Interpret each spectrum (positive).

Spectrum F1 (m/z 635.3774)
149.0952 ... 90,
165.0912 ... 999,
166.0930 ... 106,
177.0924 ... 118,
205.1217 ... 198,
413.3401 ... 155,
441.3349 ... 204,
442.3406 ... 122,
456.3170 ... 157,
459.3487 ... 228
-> Unknown. Retention 413 s.

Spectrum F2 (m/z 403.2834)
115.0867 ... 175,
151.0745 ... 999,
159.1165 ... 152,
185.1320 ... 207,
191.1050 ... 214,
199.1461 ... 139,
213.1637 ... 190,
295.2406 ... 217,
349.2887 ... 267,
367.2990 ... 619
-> Ion formula probably C25H39O4+. Retention 367 s.

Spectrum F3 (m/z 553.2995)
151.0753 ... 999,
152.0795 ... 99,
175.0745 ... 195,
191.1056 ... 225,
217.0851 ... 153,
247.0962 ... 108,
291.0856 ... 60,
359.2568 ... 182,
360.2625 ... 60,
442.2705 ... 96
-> Ion formula probably C29H45O10+. Another ion of the same compound would help confirm this. (p = 0.59). Retention 349 s.
Peaks: 359.2568 C23H35O3+ | 291.0856 C15H15O6+ | 247.0962 C14H15O4+ | 217.0851 C13H13O3+ | 151.0753 C9H11O2+

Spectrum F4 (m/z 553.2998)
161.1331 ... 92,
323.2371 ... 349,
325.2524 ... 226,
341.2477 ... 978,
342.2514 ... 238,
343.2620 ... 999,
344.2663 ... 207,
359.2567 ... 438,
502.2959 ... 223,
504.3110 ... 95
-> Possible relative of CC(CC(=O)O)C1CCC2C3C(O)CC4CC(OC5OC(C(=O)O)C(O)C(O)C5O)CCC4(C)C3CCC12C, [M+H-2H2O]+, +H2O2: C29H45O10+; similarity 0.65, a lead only. Fragments with one fitting formula: 161.1331 C12H17+. Retention 300 s.

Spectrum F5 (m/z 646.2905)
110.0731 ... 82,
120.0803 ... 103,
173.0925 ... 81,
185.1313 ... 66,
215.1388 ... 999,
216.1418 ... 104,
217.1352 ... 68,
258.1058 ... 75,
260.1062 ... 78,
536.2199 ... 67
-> Fragments with one fitting formula: 173.0925 C7H13N2O3+. Retention 283 s.

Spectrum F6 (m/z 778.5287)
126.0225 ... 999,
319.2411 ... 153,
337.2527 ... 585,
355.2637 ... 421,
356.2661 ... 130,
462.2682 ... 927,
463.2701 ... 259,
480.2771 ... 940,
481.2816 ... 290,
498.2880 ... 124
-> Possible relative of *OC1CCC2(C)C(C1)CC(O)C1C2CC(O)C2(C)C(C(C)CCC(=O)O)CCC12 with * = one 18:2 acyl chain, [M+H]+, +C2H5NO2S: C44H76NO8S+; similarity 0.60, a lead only. Retention 545 s.

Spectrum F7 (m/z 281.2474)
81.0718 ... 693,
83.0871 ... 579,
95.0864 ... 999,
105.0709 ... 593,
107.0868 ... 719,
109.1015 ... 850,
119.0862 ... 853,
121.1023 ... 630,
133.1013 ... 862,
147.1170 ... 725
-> The ion is C18H33O2+. Class: Fatty Acyls. This scan alone may not settle the call. (p = 0.98). Retention 486 s.
Peaks: 147.1170 C11H15+ | 133.1013 C10H13+ | 119.0862 C9H11+ | 109.1015 C8H13+ | 105.0709 C8H9+ | 95.0864 C7H11+

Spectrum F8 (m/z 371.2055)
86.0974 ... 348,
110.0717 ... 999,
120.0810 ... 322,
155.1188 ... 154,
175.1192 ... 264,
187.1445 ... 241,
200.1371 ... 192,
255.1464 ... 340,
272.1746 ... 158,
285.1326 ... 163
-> Not annotated. Retention 236 s.

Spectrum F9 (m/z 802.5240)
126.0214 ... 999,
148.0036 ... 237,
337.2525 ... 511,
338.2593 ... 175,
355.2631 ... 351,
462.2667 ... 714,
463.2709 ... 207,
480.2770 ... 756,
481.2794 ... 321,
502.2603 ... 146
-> Unknown. Retention 522 s.

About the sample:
Sample origin: Mus musculus
Instrument: impact
Preparation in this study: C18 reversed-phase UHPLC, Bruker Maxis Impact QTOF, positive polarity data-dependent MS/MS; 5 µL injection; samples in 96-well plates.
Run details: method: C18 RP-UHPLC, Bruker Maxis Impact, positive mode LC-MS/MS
